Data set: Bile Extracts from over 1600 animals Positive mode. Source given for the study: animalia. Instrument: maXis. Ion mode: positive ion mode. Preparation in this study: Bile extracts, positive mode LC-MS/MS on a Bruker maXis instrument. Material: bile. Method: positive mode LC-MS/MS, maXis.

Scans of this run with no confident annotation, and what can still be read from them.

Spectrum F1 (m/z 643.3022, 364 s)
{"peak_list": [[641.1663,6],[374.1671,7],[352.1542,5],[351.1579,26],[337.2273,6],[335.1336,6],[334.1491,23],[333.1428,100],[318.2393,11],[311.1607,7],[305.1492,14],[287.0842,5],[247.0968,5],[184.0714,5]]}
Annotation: Tentative composition C40H44NaO6+. Estimated probability 0.64.
Annotated peaks: 247.0968: C14H15O4+ | 305.1492: C19H22NaO2+ | 333.1428: C20H22NaO3+

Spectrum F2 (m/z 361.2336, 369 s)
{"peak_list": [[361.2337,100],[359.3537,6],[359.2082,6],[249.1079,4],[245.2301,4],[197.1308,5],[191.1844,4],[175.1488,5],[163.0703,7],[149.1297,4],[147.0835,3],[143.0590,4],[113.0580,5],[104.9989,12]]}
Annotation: The ion is C20H34NaO4+. Another ion of the same compound would help confirm this.

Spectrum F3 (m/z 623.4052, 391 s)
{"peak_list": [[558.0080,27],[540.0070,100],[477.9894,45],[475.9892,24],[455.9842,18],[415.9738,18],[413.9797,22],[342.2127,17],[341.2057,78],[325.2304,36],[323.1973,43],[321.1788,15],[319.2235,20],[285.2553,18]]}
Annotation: Tentative composition C35H57O9+. The selected precursor is its M+2 isotope peak.
